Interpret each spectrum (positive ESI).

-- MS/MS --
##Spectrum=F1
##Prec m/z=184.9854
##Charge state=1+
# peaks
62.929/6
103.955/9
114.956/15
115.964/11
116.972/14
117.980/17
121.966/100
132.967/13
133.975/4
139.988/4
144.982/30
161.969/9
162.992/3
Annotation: Reads as inorganic or metal-containing ion. Retention 0.5 min.

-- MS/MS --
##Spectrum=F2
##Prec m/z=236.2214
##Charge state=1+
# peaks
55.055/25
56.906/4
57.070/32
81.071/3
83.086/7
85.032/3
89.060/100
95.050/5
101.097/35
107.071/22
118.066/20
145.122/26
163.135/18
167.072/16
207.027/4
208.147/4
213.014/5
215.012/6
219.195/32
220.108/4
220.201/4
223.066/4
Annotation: Likely 1-[2-(2-butoxyethoxy)ethoxy]butane, CCCCOCCOCCOCCCC (C12H26O3, [M+NH4]+). Class: Organooxygen compounds. Retention 0.4 min.
Peak assignments: 55.055 = C4H7+ | 57.070 = C4H9+ from *CCCC | 83.086 = C6H11+ | 101.097 = C6H13O+ from *CCOCCCC | 107.071 = C4H11O3+ | 219.195 = C12H27O3+
Ranked candidates for C12H26O3 [M+NH4]+: 1-[2-(2-butoxyethoxy)ethoxy]butane, CCCCOCCOCCOCCCC (0.77) | something else (0.23)

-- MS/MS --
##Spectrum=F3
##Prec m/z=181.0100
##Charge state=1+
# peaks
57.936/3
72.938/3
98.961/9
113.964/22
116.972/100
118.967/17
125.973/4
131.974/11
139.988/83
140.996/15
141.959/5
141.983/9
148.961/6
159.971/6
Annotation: Reads as inorganic or metal-containing ion. Retention 0.4 min.

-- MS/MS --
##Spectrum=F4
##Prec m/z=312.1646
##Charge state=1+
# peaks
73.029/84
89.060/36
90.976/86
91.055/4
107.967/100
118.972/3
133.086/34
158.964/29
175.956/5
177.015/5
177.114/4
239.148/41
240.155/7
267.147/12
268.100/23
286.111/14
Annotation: No formula scored well. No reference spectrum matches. Retention 0.4 min.

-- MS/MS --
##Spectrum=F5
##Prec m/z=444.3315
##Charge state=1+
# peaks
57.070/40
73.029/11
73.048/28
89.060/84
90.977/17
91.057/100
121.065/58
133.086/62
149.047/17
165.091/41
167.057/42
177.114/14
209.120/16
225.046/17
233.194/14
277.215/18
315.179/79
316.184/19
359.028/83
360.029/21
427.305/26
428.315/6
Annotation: Composition C24H46NO6+; not identified further. Class: Benzene and substituted derivatives. Retention 0.4 min.
Peak assignments: 57.070 = C4H9+ | 73.029 = C3H5O2+ | 121.065 = C8H9O+ | 165.091 = C10H13O2+ | 315.179 = C16H27O6+ | 427.305 = C24H43O6+

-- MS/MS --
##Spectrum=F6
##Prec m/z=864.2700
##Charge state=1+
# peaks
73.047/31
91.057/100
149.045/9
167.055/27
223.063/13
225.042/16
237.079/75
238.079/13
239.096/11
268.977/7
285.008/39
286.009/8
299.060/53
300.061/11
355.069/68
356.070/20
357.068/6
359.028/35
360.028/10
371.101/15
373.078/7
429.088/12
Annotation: Reads as siloxane background ion. Retention 0.4 min.

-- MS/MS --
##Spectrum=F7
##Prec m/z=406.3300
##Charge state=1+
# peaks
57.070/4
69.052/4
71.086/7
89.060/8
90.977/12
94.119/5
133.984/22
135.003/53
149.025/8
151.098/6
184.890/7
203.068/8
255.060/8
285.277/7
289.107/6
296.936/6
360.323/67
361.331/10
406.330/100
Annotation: Tentative composition C25H44NO3+. Retention 0.4 min.

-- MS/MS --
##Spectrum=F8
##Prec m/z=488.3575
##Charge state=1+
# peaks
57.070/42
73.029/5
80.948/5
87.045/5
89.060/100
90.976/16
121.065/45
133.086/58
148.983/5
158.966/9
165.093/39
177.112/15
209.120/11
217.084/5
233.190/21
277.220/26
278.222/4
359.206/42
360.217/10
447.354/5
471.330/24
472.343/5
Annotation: Tentatively CC(C)(C)CC(C)(C)c1ccc(OCCOCCOCCOCCOCCOCCO)cc1 or a related isomer (C26H46O7, [M+NH4]+). Class: Benzene and substituted derivatives. Retention 0.4 min.
Peak assignments: 57.070 = C4H9+ | 73.029 = C3H5O2+ | 87.045 = C4H7O2+ | 121.065 = C8H9O+ | 217.084 = C13H13O3+ | 233.190 = C16H25O+ | 359.206 = C18H31O7+ | 471.330 = C26H47O7+
Ranked candidates for C26H46O7 [M+NH4]+: CC(C)(C)CC(C)(C)c1ccc(OCCOCCOCCOCCOCCOCCO)cc1 (0.45) | something else (0.55)

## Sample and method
Instrument: Q Exactive
Preparation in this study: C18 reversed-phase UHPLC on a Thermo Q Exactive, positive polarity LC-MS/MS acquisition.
This injection: method: C18 RP-UHPLC, positive mode, Q Exactive; run type: pooled QC
Title: ONR HumanStudy
